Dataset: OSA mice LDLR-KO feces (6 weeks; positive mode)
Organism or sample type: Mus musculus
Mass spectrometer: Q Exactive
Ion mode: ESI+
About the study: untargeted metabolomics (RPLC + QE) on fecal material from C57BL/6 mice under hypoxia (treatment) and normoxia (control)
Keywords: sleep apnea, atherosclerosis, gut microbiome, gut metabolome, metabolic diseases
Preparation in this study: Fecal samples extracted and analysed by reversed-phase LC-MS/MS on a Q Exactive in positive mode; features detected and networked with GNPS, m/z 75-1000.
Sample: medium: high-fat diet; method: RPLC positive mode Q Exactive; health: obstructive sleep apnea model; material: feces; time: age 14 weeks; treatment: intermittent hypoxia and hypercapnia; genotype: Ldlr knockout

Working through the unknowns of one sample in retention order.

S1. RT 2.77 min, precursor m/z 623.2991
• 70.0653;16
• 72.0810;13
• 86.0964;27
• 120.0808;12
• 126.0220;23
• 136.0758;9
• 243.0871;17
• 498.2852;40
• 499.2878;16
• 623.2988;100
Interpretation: Ranked ion formulas (unconfirmed): C31H47N2O9S+, score 0.09. Fragments with one fitting formula: 120.0808 C8H10N+, 86.0964 C5H12N+, 72.0810 C4H10N+, 70.0653 C4H8N+. Possible markers: 120.0808 (phenylalanine immonium), 86.0964 (leucine or isoleucine immonium), 70.0653 (proline immonium).

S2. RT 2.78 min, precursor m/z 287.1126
• 86.0964;10
• 130.0653;21 [C9H8N+]
• 175.0867;100 [C10H11N2O+]
• 176.0902;13
• 186.1026;15 [C11H12N3+]
• 217.1221;10
• 230.0922;65 [C12H12N3O2+ loss of C2H3NO]
• 231.0955;12
• 257.1028;9 [C13H13N4O2+ loss of CH2O]
• 273.0975;25 [C13H13N4O3+ loss of CH2]
Interpretation: Tentative composition C14H15N4O3+. Estimated probability 0.88.

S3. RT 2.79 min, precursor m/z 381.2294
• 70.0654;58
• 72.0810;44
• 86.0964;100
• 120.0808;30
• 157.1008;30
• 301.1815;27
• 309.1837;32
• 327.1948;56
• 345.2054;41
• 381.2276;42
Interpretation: Fragments with one fitting formula: 157.1008 C12H13+, 120.0808 C8H10N+, 86.0964 C5H12N+, 72.0810 C4H10N+, 70.0654 C4H8N+. Possible markers: 120.0808 (phenylalanine immonium), 86.0964 (leucine or isoleucine immonium), 70.0654 (proline immonium).

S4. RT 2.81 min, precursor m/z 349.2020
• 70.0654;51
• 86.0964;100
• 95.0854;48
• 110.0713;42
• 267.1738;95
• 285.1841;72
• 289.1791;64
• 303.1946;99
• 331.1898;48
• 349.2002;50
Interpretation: Fragments with one fitting formula: 95.0854 C7H11+, 86.0964 C5H12N+, 70.0654 C4H8N+. Possible markers: 86.0964 (leucine or isoleucine immonium), 70.0654 (proline immonium).

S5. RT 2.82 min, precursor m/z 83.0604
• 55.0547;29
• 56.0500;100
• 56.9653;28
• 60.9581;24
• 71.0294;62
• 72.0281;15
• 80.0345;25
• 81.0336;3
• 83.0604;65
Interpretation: The ion is C4H7N2+. This scan alone may not settle the call.

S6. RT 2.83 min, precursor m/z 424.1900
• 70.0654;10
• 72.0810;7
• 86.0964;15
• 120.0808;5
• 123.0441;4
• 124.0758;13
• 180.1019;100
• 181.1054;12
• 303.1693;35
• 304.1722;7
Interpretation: Ranked ion formulas (unconfirmed): C20H30N3O5S+, score 0.12. Fragments with one fitting formula: 120.0808 C8H10N+, 86.0964 C5H12N+, 72.0810 C4H10N+, 70.0654 C4H8N+. Possible markers: 86.0964 (leucine or isoleucine immonium).

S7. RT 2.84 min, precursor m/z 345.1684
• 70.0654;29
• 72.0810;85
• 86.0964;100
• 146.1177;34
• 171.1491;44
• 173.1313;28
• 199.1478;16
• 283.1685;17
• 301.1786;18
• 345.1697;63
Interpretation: Neutral losses: CO2 to 301.1786. Fragments with one fitting formula: 86.0964 C5H12N+, 72.0810 C4H10N+, 70.0654 C4H8N+. Possible markers: 86.0964 (leucine or isoleucine immonium), 70.0654 (proline immonium).

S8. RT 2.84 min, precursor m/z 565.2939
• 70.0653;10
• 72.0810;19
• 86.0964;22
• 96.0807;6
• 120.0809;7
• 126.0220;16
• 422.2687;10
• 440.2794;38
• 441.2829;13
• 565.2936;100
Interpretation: Ranked ion formulas (unconfirmed): C29H45N2O7S+, score 0.48. Fragments with one fitting formula: 120.0809 C8H10N+, 96.0807 C6H10N+, 86.0964 C5H12N+, 72.0810 C4H10N+, 70.0653 C4H8N+. Possible markers: 120.0809 (phenylalanine immonium), 86.0964 (leucine or isoleucine immonium), 70.0653 (proline immonium).
